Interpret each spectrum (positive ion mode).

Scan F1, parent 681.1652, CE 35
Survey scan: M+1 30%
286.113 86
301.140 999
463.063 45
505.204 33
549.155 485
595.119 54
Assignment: Formula candidates: C22H39N2O18P2+ (91% of fragment height). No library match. It comes off at 2986 s.

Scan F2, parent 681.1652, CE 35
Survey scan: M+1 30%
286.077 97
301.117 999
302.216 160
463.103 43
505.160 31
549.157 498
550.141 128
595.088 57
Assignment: No confident formula. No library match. It comes off at 2988 s.

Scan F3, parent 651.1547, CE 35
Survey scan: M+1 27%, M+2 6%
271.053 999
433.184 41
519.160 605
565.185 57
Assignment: Ion formula C29H31O17+; adduct and structure open. A better scan would help confirm this. It comes off at 2989 s.

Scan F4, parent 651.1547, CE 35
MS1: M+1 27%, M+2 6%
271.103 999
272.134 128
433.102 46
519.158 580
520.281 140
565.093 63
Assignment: Ion formula C29H31O17+; adduct and structure open. A better scan would help confirm this. It comes off at 2989 s.
Peak formulas, by exact mass: m/z 271.103 C9H19O9+

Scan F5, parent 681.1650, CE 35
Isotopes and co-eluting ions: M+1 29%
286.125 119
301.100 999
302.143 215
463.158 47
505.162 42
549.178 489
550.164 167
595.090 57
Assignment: Formula candidates: C24H34N4O17P+ (90% of fragment height). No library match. It comes off at 2990 s.

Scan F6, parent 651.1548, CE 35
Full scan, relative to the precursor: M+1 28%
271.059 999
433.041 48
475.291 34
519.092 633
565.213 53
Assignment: Ion formula C29H31O17+; adduct and structure open. A better scan would help confirm this. It comes off at 2991 s.
Peak formulas, by exact mass: m/z 519.092 C27H19O11+; m/z 433.041 C19H13O12+; m/z 271.059 C15H11O5+

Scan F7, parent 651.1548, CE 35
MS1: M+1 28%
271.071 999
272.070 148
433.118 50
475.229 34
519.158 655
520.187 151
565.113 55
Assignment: Ion formula C29H31O17+; adduct and structure open. A better scan would help confirm this. Much of the strong signal is not assigned to this ion. It comes off at 2991 s.

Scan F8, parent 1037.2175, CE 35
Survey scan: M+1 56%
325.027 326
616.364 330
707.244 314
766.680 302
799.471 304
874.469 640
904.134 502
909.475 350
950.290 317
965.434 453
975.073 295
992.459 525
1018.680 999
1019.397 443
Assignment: Tentative composition C48H45O26+. A better scan would help confirm this. Much of the strong signal is not assigned to this ion. It comes off at 2991 s.

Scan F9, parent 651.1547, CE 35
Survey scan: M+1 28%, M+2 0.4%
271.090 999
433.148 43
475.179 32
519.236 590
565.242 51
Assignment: Ion formula C29H31O17+; adduct and structure open. A better scan would help confirm this. Much of the strong signal is not assigned to this ion. It comes off at 2992 s.

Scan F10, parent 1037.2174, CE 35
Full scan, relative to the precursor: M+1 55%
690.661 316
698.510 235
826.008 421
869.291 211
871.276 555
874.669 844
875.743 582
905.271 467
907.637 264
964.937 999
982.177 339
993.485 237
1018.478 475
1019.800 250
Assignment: Tentative composition C48H45O26+. A better scan would help confirm this. Much of the strong signal is not assigned to this ion. It comes off at 2993 s.

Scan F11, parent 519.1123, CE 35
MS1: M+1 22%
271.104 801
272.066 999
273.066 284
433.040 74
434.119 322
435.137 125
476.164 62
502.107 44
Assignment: Formula candidates: C18H24N4O12P+ (84% of fragment height). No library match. It comes off at 2993 s.

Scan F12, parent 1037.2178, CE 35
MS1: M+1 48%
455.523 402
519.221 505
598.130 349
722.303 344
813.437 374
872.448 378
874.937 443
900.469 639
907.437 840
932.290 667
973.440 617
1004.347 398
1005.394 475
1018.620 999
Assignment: Tentative composition C48H45O26+. A better scan would help confirm this. Much of the strong signal is not assigned to this ion. It comes off at 2994 s.

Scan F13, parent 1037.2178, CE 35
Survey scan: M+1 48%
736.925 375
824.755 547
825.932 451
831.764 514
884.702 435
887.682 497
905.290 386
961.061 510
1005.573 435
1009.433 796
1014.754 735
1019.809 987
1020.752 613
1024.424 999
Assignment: Tentative composition C48H45O26+. A better scan would help confirm this. Much of the strong signal is not assigned to this ion. It comes off at 2995 s.

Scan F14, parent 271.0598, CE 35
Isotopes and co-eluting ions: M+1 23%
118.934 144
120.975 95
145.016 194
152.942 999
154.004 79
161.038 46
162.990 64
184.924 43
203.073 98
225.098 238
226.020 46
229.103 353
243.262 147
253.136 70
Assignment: Ion formula C15H11O5+; adduct and structure open. May be an in-source fragment. Much of the strong signal is not assigned to this ion. It comes off at 2995 s.

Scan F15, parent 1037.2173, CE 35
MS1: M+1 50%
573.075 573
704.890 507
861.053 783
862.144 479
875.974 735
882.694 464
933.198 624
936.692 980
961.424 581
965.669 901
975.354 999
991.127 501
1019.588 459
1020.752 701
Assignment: Tentative composition C48H45O26+. A better scan would help confirm this. Much of the strong signal is not assigned to this ion. It comes off at 2996 s.

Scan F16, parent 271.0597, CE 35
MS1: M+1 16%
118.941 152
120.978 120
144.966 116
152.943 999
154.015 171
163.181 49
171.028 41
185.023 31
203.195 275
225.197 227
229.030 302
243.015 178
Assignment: Tentative composition C15H11O5+. May be an in-source fragment. Much of the strong signal is not assigned to this ion. It comes off at 2996 s.

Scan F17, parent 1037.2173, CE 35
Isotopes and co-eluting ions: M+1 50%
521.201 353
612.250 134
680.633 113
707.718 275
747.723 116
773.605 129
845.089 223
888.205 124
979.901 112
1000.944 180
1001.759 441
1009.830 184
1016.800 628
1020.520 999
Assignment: Tentative composition C48H45O26+. A better scan would help confirm this. Much of the strong signal is not assigned to this ion. It comes off at 2996 s.

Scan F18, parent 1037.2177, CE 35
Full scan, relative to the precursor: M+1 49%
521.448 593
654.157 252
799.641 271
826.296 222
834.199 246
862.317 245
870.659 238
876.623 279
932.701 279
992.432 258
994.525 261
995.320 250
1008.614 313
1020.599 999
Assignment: Tentative composition C48H45O26+. A better scan would help confirm this. Much of the strong signal is not assigned to this ion. It comes off at 2998 s.

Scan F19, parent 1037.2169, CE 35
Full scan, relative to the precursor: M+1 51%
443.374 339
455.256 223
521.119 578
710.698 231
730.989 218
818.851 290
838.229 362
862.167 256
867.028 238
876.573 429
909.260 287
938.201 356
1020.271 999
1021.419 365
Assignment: Tentative composition C48H45O26+. A better scan would help confirm this. Much of the strong signal is not assigned to this ion. It comes off at 2999 s.

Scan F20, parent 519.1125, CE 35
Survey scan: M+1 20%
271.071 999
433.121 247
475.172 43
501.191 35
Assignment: Tentative composition C24H23O13+. A better scan would help confirm this. Much of the strong signal is not assigned to this ion. It comes off at 3007 s.

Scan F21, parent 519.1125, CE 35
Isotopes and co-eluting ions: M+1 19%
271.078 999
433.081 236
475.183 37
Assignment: Tentative composition C24H23O13+. A better scan would help confirm this. It comes off at 3009 s.

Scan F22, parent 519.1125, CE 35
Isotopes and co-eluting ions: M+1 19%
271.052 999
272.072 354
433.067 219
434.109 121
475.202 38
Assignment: Tentative composition C24H23O13+. A better scan would help confirm this. It comes off at 3009 s.

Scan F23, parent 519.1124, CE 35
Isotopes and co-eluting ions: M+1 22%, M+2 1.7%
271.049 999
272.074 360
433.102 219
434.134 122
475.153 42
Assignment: Tentative composition C24H23O13+. A better scan would help confirm this. Much of the strong signal is not assigned to this ion. It comes off at 3011 s.

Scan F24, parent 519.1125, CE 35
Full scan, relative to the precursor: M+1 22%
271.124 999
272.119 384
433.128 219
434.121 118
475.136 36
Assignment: Tentative composition C24H23O13+. A better scan would help confirm this. Much of the strong signal is not assigned to this ion. It comes off at 3012 s.

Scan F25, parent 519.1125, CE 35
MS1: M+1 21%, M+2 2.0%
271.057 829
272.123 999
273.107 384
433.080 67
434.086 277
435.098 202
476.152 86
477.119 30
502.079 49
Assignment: Tentative composition C24H23O13+. A better scan would help confirm this. Much of the strong signal is not assigned to this ion. It comes off at 3015 s.

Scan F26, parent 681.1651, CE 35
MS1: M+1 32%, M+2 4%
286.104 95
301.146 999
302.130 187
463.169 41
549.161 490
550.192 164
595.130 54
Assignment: Formula candidates: C22H39N2O18P2+ (90% of fragment height). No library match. It comes off at 3017 s.

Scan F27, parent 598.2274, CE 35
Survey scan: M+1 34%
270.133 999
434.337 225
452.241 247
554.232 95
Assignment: Formula candidates: C31H36NO11+ (52% of fragment height). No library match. It comes off at 3018 s.

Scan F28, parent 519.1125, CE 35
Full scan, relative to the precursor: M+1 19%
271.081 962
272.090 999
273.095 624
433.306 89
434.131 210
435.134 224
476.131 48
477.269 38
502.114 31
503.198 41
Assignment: Tentative composition C24H23O13+. A better scan would help confirm this. It comes off at 3018 s.
Structure candidates, most likely first: O=C(O)CC(=O)OCC1OC(Oc2cc(O)c3c(=O)cc(-c4ccc(O)cc4)oc3c2)C(O)C(O)C1O as [M+H]+, p=13%; Malonylgenistin, O=C(O)CC(=O)OCC1OC(Oc2cc(O)c3c(=O)c(-c4ccc(O)cc4)coc3c2)C(O)C(O)C1O as [M+H]+, p=7%; Pelargonidin 3-O-(6-O-malonyl-glucoside), O=C(O)CC(=O)OCC1OC(Oc2cc3c(O)cc(O)cc3[o+]c2-c2ccc(O)cc2)C(O)C(O)C1O as [M]+, p=7%; none of these, p=73%
Peak formulas, by exact mass: m/z 272.090 C12H16O7+•; m/z 271.081 C12H15O7+

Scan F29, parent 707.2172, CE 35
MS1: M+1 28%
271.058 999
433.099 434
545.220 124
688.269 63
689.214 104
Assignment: Tentative composition C33H39O17+. A better scan would help confirm this. It comes off at 3020 s.

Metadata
Listed for the study as a whole: Petroselinum crispum, blank sample
MS platform: LTQ-FT (Thermo Fisher Scientific)
Sample: organism: Petroselinum crispum; cultivar: Paramount; treatment: cultivation shelf grown
Data set: LC-MS analysis of parsley
Repository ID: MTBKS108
